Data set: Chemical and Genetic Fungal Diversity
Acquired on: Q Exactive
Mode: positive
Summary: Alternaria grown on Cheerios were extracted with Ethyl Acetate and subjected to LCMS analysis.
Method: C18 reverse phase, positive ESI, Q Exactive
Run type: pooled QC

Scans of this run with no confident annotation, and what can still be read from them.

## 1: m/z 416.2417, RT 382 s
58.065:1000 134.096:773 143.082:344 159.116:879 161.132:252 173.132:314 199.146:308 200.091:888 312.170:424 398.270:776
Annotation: Likely formula C24H33NO5 ([M+H]+, ion C24H34NO5+). This scan alone may not settle the call.
Peak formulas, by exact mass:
- 58.065 C3H8N+
- 134.096 C9H12N+
- 159.116 C12H15+
- 161.132 C12H17+
- 173.132 C13H17+
- 200.091 C9H14NO4+

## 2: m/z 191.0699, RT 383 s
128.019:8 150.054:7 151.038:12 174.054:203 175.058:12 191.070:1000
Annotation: Tentative composition C11H11O3+. This scan alone may not settle the call.

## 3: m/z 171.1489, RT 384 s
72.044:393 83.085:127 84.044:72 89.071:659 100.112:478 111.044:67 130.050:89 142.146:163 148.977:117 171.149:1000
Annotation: Likely formula C9H18N2O ([M+H]+, ion C9H19N2O+).
Peak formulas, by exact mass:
- 72.044 C3H6NO+ (loss of C6H13N)
- 83.085 C6H11+ (loss of C3H8N2O)
- 84.044 C4H6NO+ (loss of C5H13N)
- 89.071 C3H9N2O+ (loss of C6H10)
- 100.112 C6H14N+ (loss of C3H5NO)
- 171.149 precursor

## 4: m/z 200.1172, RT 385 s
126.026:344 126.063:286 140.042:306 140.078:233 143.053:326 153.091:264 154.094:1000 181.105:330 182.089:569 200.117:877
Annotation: No confident match or formula.

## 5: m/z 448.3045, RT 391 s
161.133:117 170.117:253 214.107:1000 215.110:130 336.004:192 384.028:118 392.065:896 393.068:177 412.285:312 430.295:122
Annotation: Likely formula C26H41NO5 ([M+H]+, ion C26H42NO5+).
Peak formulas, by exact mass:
- 161.133 C12H17+
- 170.117 C9H16NO2+
- 214.107 C10H16NO4+
- 412.285 C26H38NO3+ (loss of 2 H2O)
- 430.295 C26H40NO4+ (loss of H2O)

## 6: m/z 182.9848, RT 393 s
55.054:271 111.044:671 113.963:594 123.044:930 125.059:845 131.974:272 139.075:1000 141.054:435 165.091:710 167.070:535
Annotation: Reads as iron adduct ion (FeC5H7N2O2+). This scan alone may not settle the call.

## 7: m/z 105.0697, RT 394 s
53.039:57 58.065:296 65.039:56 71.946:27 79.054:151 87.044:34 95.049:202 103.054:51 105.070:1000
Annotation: Ion formula C8H9+; adduct and structure open.

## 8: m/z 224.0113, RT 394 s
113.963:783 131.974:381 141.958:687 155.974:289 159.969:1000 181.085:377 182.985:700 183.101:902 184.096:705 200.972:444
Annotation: Reads as iron adduct ion (FeC7H10N3O2+).

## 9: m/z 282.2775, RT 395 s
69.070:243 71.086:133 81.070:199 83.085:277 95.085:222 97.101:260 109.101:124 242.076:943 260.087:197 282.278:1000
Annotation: Ion formula C18H36NO+; adduct and structure open.
Peak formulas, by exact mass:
- 69.070 C5H9+
- 71.086 C5H11+
- 81.070 C6H9+
- 83.085 C6H11+
- 95.085 C7H11+
- 97.101 C7H13+
- 109.101 C8H13+
- 282.278 precursor

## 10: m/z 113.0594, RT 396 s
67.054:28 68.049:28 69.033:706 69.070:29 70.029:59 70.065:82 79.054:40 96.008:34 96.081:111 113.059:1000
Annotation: By mass alone: 79.054 C6H7+, 70.029 C3H4NO+, 69.033 C4H5O+.

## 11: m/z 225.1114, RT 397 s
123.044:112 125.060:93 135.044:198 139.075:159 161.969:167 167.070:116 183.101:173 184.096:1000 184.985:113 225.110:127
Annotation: Likely formula C12H16O4 ([M+H]+, ion C12H17O4+). Much of the strong signal is not assigned to this ion.

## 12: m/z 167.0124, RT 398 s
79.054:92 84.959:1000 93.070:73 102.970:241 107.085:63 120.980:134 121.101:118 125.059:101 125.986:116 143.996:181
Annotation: Likely inorganic or metal-containing ion.

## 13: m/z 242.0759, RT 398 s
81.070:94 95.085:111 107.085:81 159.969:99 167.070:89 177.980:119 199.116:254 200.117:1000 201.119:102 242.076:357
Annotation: Not annotated.

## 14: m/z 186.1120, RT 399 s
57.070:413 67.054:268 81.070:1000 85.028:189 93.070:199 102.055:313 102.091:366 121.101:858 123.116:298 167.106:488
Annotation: Likely formula C9H15NO3 ([M+H]+, ion C9H16NO3+). This scan alone may not settle the call.
Peak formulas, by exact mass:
- 57.070 C4H9+
- 67.054 C5H7+
- 81.070 C6H9+
- 85.028 C4H5O2+
- 93.070 C7H9+ (loss of C2H7NO3)
- 102.055 C4H8NO2+ (loss of C5H8O)
- 102.091 C5H12NO+ (loss of C4H4O2)
Structure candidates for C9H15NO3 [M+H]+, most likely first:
- CC(=O)CC(=O)NC(=O)CC(C)C (in silico): 6%
- 2-methyl-N-(3-oxobutanoyl)butanamide, CCC(C)C(=O)NC(=O)CC(C)=O: 5%
- N-(3-oxobutanoyl)pentanamide, CCCCC(=O)NC(=O)CC(C)=O: 4%
- other: 85%

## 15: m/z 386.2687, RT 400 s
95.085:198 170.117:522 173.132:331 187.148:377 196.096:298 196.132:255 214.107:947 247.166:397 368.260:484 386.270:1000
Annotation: Likely formula C24H35NO3 ([M+H]+, ion C24H36NO3+).
Peak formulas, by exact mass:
- 95.085 C7H11+
- 170.117 C9H16NO2+
- 173.132 C13H17+
- 187.148 C14H19+
- 196.096 C10H14NO3+
- 196.132 C11H18NO2+
- 386.270 precursor
